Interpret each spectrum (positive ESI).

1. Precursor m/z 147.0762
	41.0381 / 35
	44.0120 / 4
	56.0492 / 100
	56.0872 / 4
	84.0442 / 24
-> Likely Glutamine, NC(=O)CCC(N)C(=O)O (C5H10N2O3, [M+H]+). Class: Carboxylic acids and derivatives. Observed at 43 s.
Structure candidates for C5H10N2O3 [M+H]+, most likely first: Glutamine, NC(=O)CCC(N)C(=O)O: 0.88; something else: 0.12
Annotated peaks: 41.0381 C3H5+; 44.0120 CH2NO+; 56.0492 C3H6N+ loss of C2H5NO3; 84.0442 C4H6NO+ loss of CH5NO2

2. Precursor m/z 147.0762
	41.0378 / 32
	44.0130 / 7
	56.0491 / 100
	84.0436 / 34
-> Likely Glutamine, NC(=O)CCC(N)C(=O)O (C5H10N2O3, [M+H]+). Class: Carboxylic acids and derivatives. Observed at 44 s.
Structure candidates for C5H10N2O3 [M+H]+, most likely first: Glutamine, NC(=O)CCC(N)C(=O)O: 0.88; something else: 0.12
Annotated peaks: 41.0378 C3H5+; 44.0130 CH2NO+; 56.0491 C3H6N+ loss of C2H5NO3; 84.0436 C4H6NO+ loss of CH5NO2

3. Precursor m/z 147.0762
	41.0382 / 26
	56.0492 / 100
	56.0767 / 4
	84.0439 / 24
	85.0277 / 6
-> Likely Glutamine, NC(=O)CCC(N)C(=O)O (C5H10N2O3, [M+H]+). Class: Carboxylic acids and derivatives. Observed at 49 s.
Structure candidates for C5H10N2O3 [M+H]+, most likely first: Glutamine, NC(=O)CCC(N)C(=O)O: 0.88; something else: 0.12
Annotated peaks: 41.0382 C3H5+; 56.0492 C3H6N+ loss of C2H5NO3; 84.0439 C4H6NO+ loss of CH5NO2; 85.0277 C4H5O2+ loss of CH6N2O

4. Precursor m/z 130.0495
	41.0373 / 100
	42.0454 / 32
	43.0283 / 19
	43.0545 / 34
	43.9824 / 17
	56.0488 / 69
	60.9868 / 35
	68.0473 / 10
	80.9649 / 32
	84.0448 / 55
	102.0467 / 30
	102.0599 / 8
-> C5H8NO3+; most likely C5H7NO3 as [M+H]+. No structure assigned. Observed at 50 s.

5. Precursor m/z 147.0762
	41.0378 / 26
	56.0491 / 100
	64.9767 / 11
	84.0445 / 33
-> Likely Glutamine, NC(=O)CCC(N)C(=O)O (C5H10N2O3, [M+H]+). Class: Carboxylic acids and derivatives. Observed at 51 s.
Structure candidates for C5H10N2O3 [M+H]+, most likely first: Glutamine, NC(=O)CCC(N)C(=O)O: 0.87; something else: 0.13
Annotated peaks: 41.0378 C3H5+; 56.0491 C3H6N+ loss of C2H5NO3; 84.0445 C4H6NO+ loss of CH5NO2

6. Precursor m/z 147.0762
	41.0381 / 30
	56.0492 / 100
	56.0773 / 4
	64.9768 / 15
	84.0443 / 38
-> Likely Glutamine, NC(=O)CCC(N)C(=O)O (C5H10N2O3, [M+H]+). Class: Carboxylic acids and derivatives. Observed at 56 s.
Structure candidates for C5H10N2O3 [M+H]+, most likely first: Glutamine, NC(=O)CCC(N)C(=O)O: 0.88; something else: 0.12
Annotated peaks: 41.0381 C3H5+; 56.0492 C3H6N+ loss of C2H5NO3; 84.0443 C4H6NO+ loss of CH5NO2

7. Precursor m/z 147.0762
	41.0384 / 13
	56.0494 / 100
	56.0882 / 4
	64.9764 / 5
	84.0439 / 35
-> Likely Glutamine, NC(=O)CCC(N)C(=O)O (C5H10N2O3, [M+H]+). Class: Carboxylic acids and derivatives. Observed at 58 s.
Structure candidates for C5H10N2O3 [M+H]+, most likely first: Glutamine, NC(=O)CCC(N)C(=O)O: 0.87; something else: 0.13
Annotated peaks: 41.0384 C3H5+; 56.0494 C3H6N+ loss of C2H5NO3; 84.0439 C4H6NO+ loss of CH5NO2

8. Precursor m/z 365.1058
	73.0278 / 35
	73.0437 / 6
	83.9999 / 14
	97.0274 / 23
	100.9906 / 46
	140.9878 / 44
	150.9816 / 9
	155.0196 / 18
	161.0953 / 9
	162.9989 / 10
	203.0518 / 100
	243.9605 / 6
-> C12H22NaO11+; most likely C12H22O11 as [M+Na]+. No structure assigned. Class: Organooxygen compounds. Observed at 63 s.
Annotated peaks: 73.0278 C3H5O2+; 97.0274 C5H5O2+; 161.0953 C11H13O+; 203.0518 C6H12NaO6+

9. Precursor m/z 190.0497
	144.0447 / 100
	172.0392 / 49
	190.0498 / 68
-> Likely Kynurenic acid, O=C(O)c1cc(=O)c2ccccc2[nH]1 (C10H7NO3, [M+H]+). Observed at 63 s.
Structure candidates for C10H7NO3 [M+H]+, most likely first: Kynurenic acid, O=C(O)c1cc(=O)c2ccccc2[nH]1: 0.78; 8-hydroxy-2-quinolinecarboxylic acid, O=C(O)c1ccc2cccc(O)c2n1: 0.04; something else: 0.18
Annotated peaks: 144.0447 C9H6NO+ loss of CH2O2; 172.0392 C10H6NO2+ loss of H2O; 190.0498 C10H8NO3+ (precursor)

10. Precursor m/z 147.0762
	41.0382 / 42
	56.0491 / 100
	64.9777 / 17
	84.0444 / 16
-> Likely Glutamine, NC(=O)CCC(N)C(=O)O (C5H10N2O3, [M+H]+). Class: Carboxylic acids and derivatives. Observed at 65 s.
Structure candidates for C5H10N2O3 [M+H]+, most likely first: Glutamine, NC(=O)CCC(N)C(=O)O: 0.87; something else: 0.13
Annotated peaks: 41.0382 C3H5+; 56.0491 C3H6N+ loss of C2H5NO3; 84.0444 C4H6NO+ loss of CH5NO2

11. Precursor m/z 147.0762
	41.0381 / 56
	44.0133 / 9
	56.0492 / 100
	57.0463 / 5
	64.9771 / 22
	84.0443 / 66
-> Likely Glutamine, NC(=O)CCC(N)C(=O)O (C5H10N2O3, [M+H]+). Class: Carboxylic acids and derivatives. Observed at 68 s.
Structure candidates for C5H10N2O3 [M+H]+, most likely first: Glutamine, NC(=O)CCC(N)C(=O)O: 0.87; something else: 0.13
Annotated peaks: 41.0381 C3H5+; 44.0133 CH2NO+; 56.0492 C3H6N+ loss of C2H5NO3; 84.0443 C4H6NO+ loss of CH5NO2

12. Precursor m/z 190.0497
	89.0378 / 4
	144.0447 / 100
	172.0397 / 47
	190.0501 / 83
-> Likely Kynurenic acid, O=C(O)c1cc(=O)c2ccccc2[nH]1 (C10H7NO3, [M+H]+). Observed at 71 s.
Structure candidates for C10H7NO3 [M+H]+, most likely first: Kynurenic acid, O=C(O)c1cc(=O)c2ccccc2[nH]1: 0.78; 8-hydroxy-2-quinolinecarboxylic acid, O=C(O)c1ccc2cccc(O)c2n1: 0.04; something else: 0.18
Annotated peaks: 89.0378 C7H5+; 144.0447 C9H6NO+ loss of CH2O2; 172.0397 C10H6NO2+ loss of H2O; 190.0501 C10H8NO3+ (precursor)

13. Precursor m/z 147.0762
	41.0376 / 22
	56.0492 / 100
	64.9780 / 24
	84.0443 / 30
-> Likely Glutamine, NC(=O)CCC(N)C(=O)O (C5H10N2O3, [M+H]+). Class: Carboxylic acids and derivatives. Observed at 73 s.
Structure candidates for C5H10N2O3 [M+H]+, most likely first: Glutamine, NC(=O)CCC(N)C(=O)O: 0.86; something else: 0.14
Annotated peaks: 41.0376 C3H5+; 56.0492 C3H6N+ loss of C2H5NO3; 84.0443 C4H6NO+ loss of CH5NO2

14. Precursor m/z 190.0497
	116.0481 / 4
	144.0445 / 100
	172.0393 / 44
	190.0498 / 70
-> Likely Kynurenic acid, O=C(O)c1cc(=O)c2ccccc2[nH]1 (C10H7NO3, [M+H]+). Observed at 77 s.
Structure candidates for C10H7NO3 [M+H]+, most likely first: Kynurenic acid, O=C(O)c1cc(=O)c2ccccc2[nH]1: 0.78; 8-hydroxy-2-quinolinecarboxylic acid, O=C(O)c1ccc2cccc(O)c2n1: 0.04; something else: 0.18
Annotated peaks: 116.0481 C8H6N+ loss of C2H2O3; 144.0445 C9H6NO+ loss of CH2O2; 172.0393 C10H6NO2+ loss of H2O; 190.0498 C10H8NO3+ (precursor)

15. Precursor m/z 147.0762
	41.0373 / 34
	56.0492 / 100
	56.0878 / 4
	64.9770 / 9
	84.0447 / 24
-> Likely Glutamine, NC(=O)CCC(N)C(=O)O (C5H10N2O3, [M+H]+). Class: Carboxylic acids and derivatives. Observed at 79 s.
Structure candidates for C5H10N2O3 [M+H]+, most likely first: Glutamine, NC(=O)CCC(N)C(=O)O: 0.88; something else: 0.12
Annotated peaks: 56.0492 C3H6N+ loss of C2H5NO3; 84.0447 C4H6NO+ loss of CH5NO2

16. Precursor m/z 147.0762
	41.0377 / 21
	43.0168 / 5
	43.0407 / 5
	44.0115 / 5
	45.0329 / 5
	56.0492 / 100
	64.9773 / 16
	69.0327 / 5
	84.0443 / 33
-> Likely Glutamine, NC(=O)CCC(N)C(=O)O (C5H10N2O3, [M+H]+). Class: Carboxylic acids and derivatives. Observed at 80 s.
Structure candidates for C5H10N2O3 [M+H]+, most likely first: Glutamine, NC(=O)CCC(N)C(=O)O: 0.86; something else: 0.14
Annotated peaks: 41.0377 C3H5+; 43.0168 C2H3O+; 45.0329 C2H5O+; 56.0492 C3H6N+ loss of C2H5NO3; 69.0327 C4H5O+ loss of CH6N2O2; 84.0443 C4H6NO+ loss of CH5NO2

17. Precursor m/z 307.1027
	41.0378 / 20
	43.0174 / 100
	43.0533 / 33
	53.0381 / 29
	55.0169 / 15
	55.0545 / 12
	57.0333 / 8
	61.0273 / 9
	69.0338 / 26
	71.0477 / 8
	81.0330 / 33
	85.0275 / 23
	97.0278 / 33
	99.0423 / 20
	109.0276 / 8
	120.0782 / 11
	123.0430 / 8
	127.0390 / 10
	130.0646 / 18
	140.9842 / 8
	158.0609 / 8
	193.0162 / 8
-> Ion formula C12H19O9+; adduct and structure open. A better scan would help confirm this. Observed at 81 s.
Structure candidates, most likely first: CC(O)(CC(=O)O)CC(=O)OCC1OC(O)C(O)C(O)C1O as [M+H-H2O]+: 0.30; OCC1=CC(O)C(O)C(OC2C(CO)OC(O)C(O)C2O)O1 as [M+H-H2O]+: 0.04; CC(=O)OCC1OC(OC2COC(=O)C2)C(O)C(O)C1O as [M+H]+ (in silico): 0.03; something else: 0.63
Annotated peaks: 41.0378 C3H5+; 43.0174 C2H3O+; 43.0533 C3H7+; 53.0381 C4H5+; 55.0169 C3H3O+; 55.0545 C4H7+; 57.0333 C3H5O+; 61.0273 C2H5O2+; 69.0338 C4H5O+; 81.0330 C5H5O+; 85.0275 C4H5O2+; 97.0278 C5H5O2+; 109.0276 C6H5O2+; 123.0430 C7H7O2+; 127.0390 C6H7O3+

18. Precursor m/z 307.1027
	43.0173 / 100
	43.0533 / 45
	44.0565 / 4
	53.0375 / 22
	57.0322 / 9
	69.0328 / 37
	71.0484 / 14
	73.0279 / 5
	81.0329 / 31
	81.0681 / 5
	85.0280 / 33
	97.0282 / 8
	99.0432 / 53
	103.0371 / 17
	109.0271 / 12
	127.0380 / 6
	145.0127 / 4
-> Ion formula C12H19O9+; adduct and structure open. A better scan would help confirm this. Observed at 86 s.
Structure candidates, most likely first: CC(O)(CC(=O)O)CC(=O)OCC1OC(O)C(O)C(O)C1O as [M+H-H2O]+: 0.30; OCC1=CC(O)C(O)C(OC2C(CO)OC(O)C(O)C2O)O1 as [M+H-H2O]+: 0.04; CC(=O)OCC1OC(OC2COC(=O)C2)C(O)C(O)C1O as [M+H]+ (in silico): 0.03; something else: 0.63
Annotated peaks: 43.0173 C2H3O+; 43.0533 C3H7+; 53.0375 C4H5+; 57.0322 C3H5O+; 69.0328 C4H5O+; 71.0484 C4H7O+; 73.0279 C3H5O2+; 81.0329 C5H5O+; 85.0280 C4H5O2+; 97.0282 C5H5O2+; 99.0432 C5H7O2+; 109.0271 C6H5O2+; 127.0380 C6H7O3+; 145.0127 C5H5O5+

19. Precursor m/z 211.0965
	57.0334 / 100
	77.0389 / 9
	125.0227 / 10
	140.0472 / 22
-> Tentatively Propiosyringone, CCC(=O)c1cc(OC)c(O)c(OC)c1 (C11H14O4, [M+H]+). Class: Organooxygen compounds. Observed at 87 s.
Structure candidates for C11H14O4 [M+H]+, most likely first: Propiosyringone, CCC(=O)c1cc(OC)c(O)c(OC)c1: 0.69; something else: 0.31
Annotated peaks: 57.0334 C3H5O+; 77.0389 C6H5+; 125.0227 C6H5O3+ loss of C5H10O; 140.0472 C7H8O3+•

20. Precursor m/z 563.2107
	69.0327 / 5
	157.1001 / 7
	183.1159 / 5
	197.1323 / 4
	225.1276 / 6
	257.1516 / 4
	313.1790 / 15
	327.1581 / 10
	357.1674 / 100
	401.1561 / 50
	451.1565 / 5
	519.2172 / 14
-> Ion formula probably C26H36NaO12+. A better scan would help confirm this. Observed at 89 s.
Annotated peaks: 69.0327 C4H5O+; 157.1001 C12H13+; 183.1159 C14H15+; 197.1323 C15H17+; 225.1276 C16H17O+; 313.1790 C20H25O3+; 327.1581 C20H23O4+; 401.1561 C20H26NaO7+; 519.2172 C25H36NaO10+ loss of CO2

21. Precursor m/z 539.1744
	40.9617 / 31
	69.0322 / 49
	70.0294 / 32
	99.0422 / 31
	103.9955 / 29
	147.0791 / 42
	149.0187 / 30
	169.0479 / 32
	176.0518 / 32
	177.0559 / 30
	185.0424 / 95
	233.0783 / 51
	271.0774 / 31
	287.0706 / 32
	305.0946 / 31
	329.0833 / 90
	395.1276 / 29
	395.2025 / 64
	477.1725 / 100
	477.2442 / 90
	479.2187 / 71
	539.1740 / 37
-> Ion formula probably C23H32NaO13+. A better scan would help confirm this. Observed at 90 s.
Annotated peaks: 69.0322 C4H5O+; 99.0422 C3H8NaO2+; 147.0791 C10H11O+; 169.0479 C8H9O4+; 185.0424 C6H10NaO5+; 233.0783 C11H14NaO4+; 271.0774 C10H16NaO7+; 287.0706 C19H11O3+; 329.0833 C12H18NaO9+; 395.1276 C17H24NaO9+; 477.1725 C22H30NaO10+ loss of CH2O3; 539.1740 C23H32NaO13+ (precursor)

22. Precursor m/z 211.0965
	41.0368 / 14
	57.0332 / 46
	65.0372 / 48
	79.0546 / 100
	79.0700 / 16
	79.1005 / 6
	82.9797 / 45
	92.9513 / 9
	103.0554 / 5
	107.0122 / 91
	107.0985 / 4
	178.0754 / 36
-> C11H15O4+; most likely C11H14O4 as [M+H]+. No structure assigned. Observed at 91 s.
Annotated peaks: 57.0332 C3H5O+; 79.0546 C6H7+

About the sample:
Species: Thapsia garganica
Preparation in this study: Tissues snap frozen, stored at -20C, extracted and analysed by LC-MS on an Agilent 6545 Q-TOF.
Study: Thapsia Chemical Defense
Keywords: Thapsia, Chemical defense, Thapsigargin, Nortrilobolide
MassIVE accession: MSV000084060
